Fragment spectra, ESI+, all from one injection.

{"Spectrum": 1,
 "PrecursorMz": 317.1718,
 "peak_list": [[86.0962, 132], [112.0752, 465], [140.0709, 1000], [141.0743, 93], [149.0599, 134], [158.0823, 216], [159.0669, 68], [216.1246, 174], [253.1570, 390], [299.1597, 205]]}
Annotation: Tentative composition C14H25N2O6+. tR 2.6 min.
Assigned peaks: 86.0962 C5H12N+; 112.0752 C6H10NO+; 140.0709 C7H10NO2+; 149.0599 C9H9O2+; 158.0823 C7H12NO3+; 299.1597 C14H23N2O5+ (loss of H2O)

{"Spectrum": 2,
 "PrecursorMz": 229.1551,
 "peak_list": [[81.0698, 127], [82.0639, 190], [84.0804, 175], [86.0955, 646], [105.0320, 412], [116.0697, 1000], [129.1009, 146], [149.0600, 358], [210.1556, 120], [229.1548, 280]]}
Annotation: C11H21N2O3+; most likely C11H20N2O3 as [M+H]+. No structure assigned. tR 2.6 min.

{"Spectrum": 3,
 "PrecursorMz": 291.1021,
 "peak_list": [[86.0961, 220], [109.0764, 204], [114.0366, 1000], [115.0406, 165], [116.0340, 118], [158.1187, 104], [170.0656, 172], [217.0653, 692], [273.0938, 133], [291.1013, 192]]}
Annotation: Candidate ion formulas, none certain: C11H19N2O5S+, score 0.66. The first would be C11H18N2O5S as [M+H]+. If C11H19N2O5S+: assigned ions: 217.0653 C8H13N2O3S+, 158.1187 C8H16NO2+, 116.0340 C4H6NO3+, 114.0366 C5H8NS+, 109.0764 C6H9N2+, 86.0961 C5H12N+. tR 2.8 min.

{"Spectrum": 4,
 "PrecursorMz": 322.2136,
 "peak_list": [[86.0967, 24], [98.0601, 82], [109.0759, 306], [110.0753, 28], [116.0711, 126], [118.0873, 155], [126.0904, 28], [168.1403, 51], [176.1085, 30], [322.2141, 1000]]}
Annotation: Tentative composition C17H28N3O3+. tR 2.8 min.
Assigned peaks: 86.0967 C5H12N+; 98.0601 C5H8NO+; 109.0759 C6H9N2+; 116.0711 C5H10NO2+; 118.0873 C5H12NO2+; 322.2141 C17H28N3O3+ (precursor)

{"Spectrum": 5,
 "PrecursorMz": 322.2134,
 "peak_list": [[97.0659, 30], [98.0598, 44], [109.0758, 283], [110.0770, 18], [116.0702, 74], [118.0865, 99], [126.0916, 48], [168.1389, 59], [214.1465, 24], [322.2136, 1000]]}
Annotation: Tentative composition C17H28N3O3+. tR 2.8 min.
Assigned peaks: 97.0659 C6H9O+; 98.0598 C5H8NO+; 109.0758 C6H9N2+; 116.0702 C5H10NO2+; 118.0865 C5H12NO2+; 126.0916 C7H12NO+; 168.1389 C10H18NO+; 322.2136 C17H28N3O3+ (precursor)

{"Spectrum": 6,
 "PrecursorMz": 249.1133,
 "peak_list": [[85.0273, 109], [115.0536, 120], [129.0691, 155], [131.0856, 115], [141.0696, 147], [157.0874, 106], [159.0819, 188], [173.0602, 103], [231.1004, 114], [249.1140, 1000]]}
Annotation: Composition C14H17O4+; not identified further. tR 2.8 min.

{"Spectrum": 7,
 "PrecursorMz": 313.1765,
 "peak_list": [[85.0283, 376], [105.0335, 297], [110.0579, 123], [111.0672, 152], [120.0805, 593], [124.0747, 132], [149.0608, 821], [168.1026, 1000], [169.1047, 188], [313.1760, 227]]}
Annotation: Candidate ion formulas, none certain: C15H25N2O5+, score 0.51. The first would be C15H24N2O5 as [M+H]+. If C15H25N2O5+: fragments: 168.1026 C9H14NO2+, 149.0608 C9H9O2+, 120.0805 C8H10N+, 105.0335 C7H5O+, 85.0283 C4H5O2+. tR 2.8 min.

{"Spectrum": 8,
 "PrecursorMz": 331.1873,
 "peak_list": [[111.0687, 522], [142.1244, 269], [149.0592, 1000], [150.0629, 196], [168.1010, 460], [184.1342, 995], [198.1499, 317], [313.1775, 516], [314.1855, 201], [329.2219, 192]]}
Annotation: No annotation. tR 2.8 min.

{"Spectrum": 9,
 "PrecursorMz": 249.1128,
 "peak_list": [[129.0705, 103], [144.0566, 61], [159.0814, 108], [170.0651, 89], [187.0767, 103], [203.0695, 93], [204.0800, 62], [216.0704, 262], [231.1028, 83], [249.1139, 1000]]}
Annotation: Losses from the precursor: H2O to 231.1028, C2H6O to 203.0695. By mass alone: 129.0705 C10H9+. tR 2.9 min.

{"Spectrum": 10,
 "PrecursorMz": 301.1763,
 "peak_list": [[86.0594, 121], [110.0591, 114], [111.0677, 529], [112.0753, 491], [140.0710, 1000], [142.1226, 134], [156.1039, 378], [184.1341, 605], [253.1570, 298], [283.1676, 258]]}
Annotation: Tentative composition C14H25N2O5+. tR 2.9 min.
Assigned peaks: 86.0594 C4H8NO+; 112.0753 C6H10NO+; 140.0710 C7H10NO2+; 142.1226 C8H16NO+; 184.1341 C10H18NO2+

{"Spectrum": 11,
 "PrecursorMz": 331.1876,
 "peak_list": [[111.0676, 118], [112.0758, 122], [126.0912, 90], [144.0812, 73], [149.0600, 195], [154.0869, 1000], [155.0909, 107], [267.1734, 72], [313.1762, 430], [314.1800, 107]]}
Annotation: Tentative composition C15H27N2O6+. A better scan would help confirm this. tR 2.9 min.
Assigned peaks: 112.0758 C6H10NO+; 126.0912 C7H12NO+; 144.0812 C10H10N+; 149.0600 C9H9O2+; 154.0869 C8H12NO2+; 313.1762 C15H25N2O5+ (loss of H2O)

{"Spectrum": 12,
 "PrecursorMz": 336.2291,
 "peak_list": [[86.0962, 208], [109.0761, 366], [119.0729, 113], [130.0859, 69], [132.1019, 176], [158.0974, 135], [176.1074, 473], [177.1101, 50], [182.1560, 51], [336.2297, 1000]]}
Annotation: Candidate ion formulas, none certain: C18H30N3O3+, score 0.55. The first would be C18H29N3O3 as [M+H]+. If C18H30N3O3+: assigned ions: 176.1074 C11H14NO+, 158.0974 C11H12N+, 132.1019 C6H14NO2+, 130.0859 C6H12NO2+, 109.0761 C6H9N2+, 86.0962 C5H12N+. tR 2.9 min.

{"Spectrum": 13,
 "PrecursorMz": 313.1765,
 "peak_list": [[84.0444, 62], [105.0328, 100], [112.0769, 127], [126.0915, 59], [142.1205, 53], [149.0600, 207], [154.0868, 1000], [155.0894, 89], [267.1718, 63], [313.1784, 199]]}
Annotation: Candidate ion formulas, none certain: C15H25N2O5+, score 0.87. The first would be C15H24N2O5 as [M+H]+. If C15H25N2O5+: main product ions: 267.1718 C14H23N2O3+, 154.0868 C8H12NO2+, 149.0600 C9H9O2+, 126.0915 C7H12NO+, 105.0328 C7H5O+, 84.0444 C4H6NO+. tR 2.9 min.

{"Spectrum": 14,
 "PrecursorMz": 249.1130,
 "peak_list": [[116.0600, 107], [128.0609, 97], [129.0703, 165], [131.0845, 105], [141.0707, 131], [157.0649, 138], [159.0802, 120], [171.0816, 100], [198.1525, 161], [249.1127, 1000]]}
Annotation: Composition C14H17O4+; not identified further. tR 2.9 min.

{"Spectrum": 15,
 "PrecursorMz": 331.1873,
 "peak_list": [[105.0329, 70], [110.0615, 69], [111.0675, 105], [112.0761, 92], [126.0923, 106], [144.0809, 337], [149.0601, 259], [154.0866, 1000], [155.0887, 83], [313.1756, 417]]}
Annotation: Tentative composition C15H27N2O6+. A better scan would help confirm this. tR 2.9 min.
Assigned peaks: 105.0329 C7H5O+; 112.0761 C6H10NO+; 126.0923 C7H12NO+; 144.0809 C10H10N+; 149.0601 C9H9O2+; 154.0866 C8H12NO2+; 313.1756 C15H25N2O5+ (loss of H2O)

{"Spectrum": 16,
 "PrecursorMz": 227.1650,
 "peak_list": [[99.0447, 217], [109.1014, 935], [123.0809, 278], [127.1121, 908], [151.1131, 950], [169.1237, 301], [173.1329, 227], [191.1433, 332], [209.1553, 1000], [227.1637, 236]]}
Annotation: C13H23O3+; most likely C13H22O3 as [M+H]+. No structure assigned. tR 2.9 min.
Assigned peaks: 99.0447 C5H7O2+; 109.1014 C8H13+; 123.0809 C8H11O+; 127.1121 C8H15O+; 173.1329 C13H17+ (loss of 3 H2O); 191.1433 C13H19O+ (loss of 2 H2O); 227.1637 C13H23O3+ (precursor)
Structure candidates for C13H22O3 [M+H]+, most likely first: 6,6-dimethyl-2,5,10-undecanetrione, CC(=O)CCCC(C)(C)C(=O)CCC(C)=O, p=0.19; something else, p=0.81

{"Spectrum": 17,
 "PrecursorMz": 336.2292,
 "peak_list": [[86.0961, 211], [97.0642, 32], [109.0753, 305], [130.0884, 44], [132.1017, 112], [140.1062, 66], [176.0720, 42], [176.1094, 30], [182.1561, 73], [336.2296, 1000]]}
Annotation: Candidate ion formulas, none certain: C18H30N3O3+, score 0.19. By mass alone: 109.0753 C6H9N2+, 86.0961 C5H12N+. tR 2.9 min.

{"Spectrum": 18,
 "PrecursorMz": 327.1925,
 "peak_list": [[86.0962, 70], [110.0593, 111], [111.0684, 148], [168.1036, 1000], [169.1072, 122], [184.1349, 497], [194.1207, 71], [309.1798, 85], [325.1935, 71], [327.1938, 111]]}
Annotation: Tentative composition C16H27N2O5+. Much of the strong signal is not assigned to this ion. tR 3.0 min.

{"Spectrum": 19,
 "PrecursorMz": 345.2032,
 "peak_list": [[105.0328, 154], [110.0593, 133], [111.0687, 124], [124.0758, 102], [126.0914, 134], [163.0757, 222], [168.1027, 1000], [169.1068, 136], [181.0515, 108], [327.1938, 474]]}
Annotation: Tentative composition C16H29N2O6+. A better scan would help confirm this. tR 3.0 min.
Assigned peaks: 105.0328 C7H5O+; 110.0593 C6H8NO+; 124.0758 C7H10NO+; 126.0914 C7H12NO+; 163.0757 C10H11O2+; 168.1027 C9H14NO2+; 181.0515 C12H7NO+•

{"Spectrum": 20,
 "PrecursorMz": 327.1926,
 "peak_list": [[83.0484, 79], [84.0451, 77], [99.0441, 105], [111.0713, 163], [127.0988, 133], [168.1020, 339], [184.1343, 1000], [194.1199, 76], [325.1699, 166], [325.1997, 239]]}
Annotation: Tentative composition C16H27N2O5+. Another ion of the same compound would help confirm this. tR 3.0 min.
Assigned peaks: 83.0484 C5H7O+; 84.0451 C4H6NO+; 99.0441 C5H7O2+; 168.1020 C9H14NO2+; 184.1343 C10H18NO2+

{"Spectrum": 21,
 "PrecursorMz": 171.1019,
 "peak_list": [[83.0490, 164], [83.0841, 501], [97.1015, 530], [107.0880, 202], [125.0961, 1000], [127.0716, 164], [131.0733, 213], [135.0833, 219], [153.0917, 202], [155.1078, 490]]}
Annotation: Composition C9H15O3+; not identified further. tR 3.0 min.

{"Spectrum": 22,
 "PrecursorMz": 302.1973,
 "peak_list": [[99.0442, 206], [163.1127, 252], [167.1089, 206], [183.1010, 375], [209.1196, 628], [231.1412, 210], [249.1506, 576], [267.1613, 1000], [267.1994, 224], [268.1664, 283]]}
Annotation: Composition C15H28NO5+; not identified further. A better scan would help confirm this. tR 3.0 min.

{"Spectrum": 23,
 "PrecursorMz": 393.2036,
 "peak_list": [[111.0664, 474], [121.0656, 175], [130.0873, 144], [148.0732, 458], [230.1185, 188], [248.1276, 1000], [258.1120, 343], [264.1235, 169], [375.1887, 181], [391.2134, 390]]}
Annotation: Candidate ion formulas, none certain: C19H26N6NaO2+, score 0.39. By mass alone: 130.0873 C6H12NO2+, 121.0656 C8H9O+, 111.0664 C4H7N4+. tR 3.1 min.

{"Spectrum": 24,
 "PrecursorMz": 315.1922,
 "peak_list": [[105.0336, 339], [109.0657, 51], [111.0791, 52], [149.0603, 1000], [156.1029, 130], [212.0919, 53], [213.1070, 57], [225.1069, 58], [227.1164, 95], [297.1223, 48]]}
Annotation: Tentative composition C15H27N2O5+. tR 3.1 min.
Assigned peaks: 105.0336 C7H5O+; 109.0657 C7H9O+; 149.0603 C9H9O2+; 156.1029 C8H14NO2+; 212.0919 C10H14NO4+

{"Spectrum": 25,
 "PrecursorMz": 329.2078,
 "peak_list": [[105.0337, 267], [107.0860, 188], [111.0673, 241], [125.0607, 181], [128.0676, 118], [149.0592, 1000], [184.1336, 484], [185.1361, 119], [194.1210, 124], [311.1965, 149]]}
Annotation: Losses from the precursor: H2O to 311.1965. By mass alone: 125.0607 C7H9O2+, 107.0860 C8H11+. tR 3.1 min.

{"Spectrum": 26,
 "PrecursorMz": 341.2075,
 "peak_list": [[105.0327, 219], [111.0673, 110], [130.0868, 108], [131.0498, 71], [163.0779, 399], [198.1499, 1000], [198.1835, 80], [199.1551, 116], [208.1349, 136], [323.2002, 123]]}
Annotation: Tentative composition C17H29N2O5+. tR 3.2 min.
Assigned peaks: 105.0327 C7H5O+; 130.0868 C6H12NO2+; 131.0498 C9H7O+; 198.1499 C11H20NO2+

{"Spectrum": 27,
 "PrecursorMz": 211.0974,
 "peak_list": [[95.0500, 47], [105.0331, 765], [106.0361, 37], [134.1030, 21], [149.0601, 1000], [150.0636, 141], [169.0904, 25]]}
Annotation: [M+H]+ of C11H14O4; best candidate, uncertain: 2-(2-Hydroxyethoxy)ethyl benzoate, O=C(OCCOCCO)c1ccccc1. Class: Benzene and substituted derivatives. A better scan would help confirm this. tR 3.2 min.
Assigned peaks: 95.0500 C6H7O+; 105.0331 C7H5O+; 149.0601 C9H9O2+ (loss of C2H6O2)
Structure candidates for C11H14O4 [M+H]+, most likely first: 2-(2-Hydroxyethoxy)ethyl benzoate, O=C(OCCOCCO)c1ccccc1, p=0.59; something else, p=0.41

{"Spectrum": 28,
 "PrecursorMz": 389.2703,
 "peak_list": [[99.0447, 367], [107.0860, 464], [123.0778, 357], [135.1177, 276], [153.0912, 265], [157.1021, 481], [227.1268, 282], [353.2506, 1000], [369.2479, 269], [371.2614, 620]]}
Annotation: Tentative composition C24H37O4+. tR 3.2 min.

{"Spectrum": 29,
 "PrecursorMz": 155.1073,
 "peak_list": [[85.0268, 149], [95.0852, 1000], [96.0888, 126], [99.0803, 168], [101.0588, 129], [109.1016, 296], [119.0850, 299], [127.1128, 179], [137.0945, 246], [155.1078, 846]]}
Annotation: C9H15O2+; most likely C9H14O2 as [M+H]+. No structure assigned. Class: Lactones. A better scan would help confirm this. tR 3.2 min.
Assigned peaks: 95.0852 C7H11+ (loss of C2H4O2); 99.0803 C6H11O+ (loss of C3H4O); 109.1016 C8H13+ (loss of CH2O2); 119.0850 C9H11+ (loss of 2 H2O); 127.1128 C8H15O+ (loss of CO); 155.1078 C9H15O2+ (precursor)
Structure candidates for C9H14O2 [M+H]+, most likely first: Octahydrocoumarin, trans-(-)-, O=C1CCC2CCCCC2O1, p=0.30; 5-pent-1-enyloxolan-2-one, CCCC=CC1CCC(=O)O1, p=0.16; 5-(3-methylbut-1-enyl)oxolan-2-one, CC(C)C=CC1CCC(=O)O1, p=0.04; 5-(2,2-dimethylcyclopropyl)oxolan-2-one, CC1(C)CC1C1CCC(=O)O1, p=0.03; something else, p=0.47

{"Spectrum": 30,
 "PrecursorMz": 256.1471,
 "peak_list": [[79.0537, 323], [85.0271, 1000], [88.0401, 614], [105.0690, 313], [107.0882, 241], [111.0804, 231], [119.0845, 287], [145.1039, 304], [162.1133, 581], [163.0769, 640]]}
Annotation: By mass alone: 79.0537 C6H7+. tR 3.2 min.

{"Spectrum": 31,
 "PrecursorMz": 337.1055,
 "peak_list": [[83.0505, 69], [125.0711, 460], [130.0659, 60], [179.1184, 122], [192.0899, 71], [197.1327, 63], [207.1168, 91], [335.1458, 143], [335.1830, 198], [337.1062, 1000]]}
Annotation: Composition C18H18NaO5+; not identified further. Another ion of the same compound would help confirm this. tR 3.2 min.

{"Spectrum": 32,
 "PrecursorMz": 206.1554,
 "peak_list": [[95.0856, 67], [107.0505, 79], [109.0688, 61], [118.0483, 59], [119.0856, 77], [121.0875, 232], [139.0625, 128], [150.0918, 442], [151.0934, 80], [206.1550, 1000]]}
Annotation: Composition C13H20NO+; not identified further. A better scan would help confirm this. tR 3.3 min.

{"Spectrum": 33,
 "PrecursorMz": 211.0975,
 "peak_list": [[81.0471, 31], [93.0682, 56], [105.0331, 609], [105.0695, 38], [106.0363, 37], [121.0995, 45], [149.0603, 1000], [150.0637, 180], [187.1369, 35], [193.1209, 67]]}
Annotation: [M+H]+ of C11H14O4; best candidate, uncertain: 2-(2-Hydroxyethoxy)ethyl benzoate, O=C(OCCOCCO)c1ccccc1. Class: Benzene and substituted derivatives. A better scan would help confirm this. tR 3.3 min.
Assigned peaks: 105.0331 C7H5O+; 149.0603 C9H9O2+ (loss of C2H6O2)
Structure candidates for C11H14O4 [M+H]+, most likely first: 2-(2-Hydroxyethoxy)ethyl benzoate, O=C(OCCOCCO)c1ccccc1, p=0.60; something else, p=0.40

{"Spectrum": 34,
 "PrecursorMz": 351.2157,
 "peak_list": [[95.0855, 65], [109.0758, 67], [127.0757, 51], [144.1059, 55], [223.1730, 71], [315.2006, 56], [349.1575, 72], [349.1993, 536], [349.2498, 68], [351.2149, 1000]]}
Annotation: Tentative composition C18H32NaO5+. A better scan would help confirm this. tR 3.3 min.

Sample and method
Organism: Homo sapiens
Instrument: maXis
Study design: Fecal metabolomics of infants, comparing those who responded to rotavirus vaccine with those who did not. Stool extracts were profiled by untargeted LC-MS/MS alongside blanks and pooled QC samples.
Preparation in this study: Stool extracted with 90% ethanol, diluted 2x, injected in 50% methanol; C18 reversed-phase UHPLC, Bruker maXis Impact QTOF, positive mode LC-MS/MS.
Sample metadata: treatment: antibiotic use: <6 months; cesarean delivery: No; extract: 90% ethanol; clinical group: rotavirus vaccine responder; material: stool
Title: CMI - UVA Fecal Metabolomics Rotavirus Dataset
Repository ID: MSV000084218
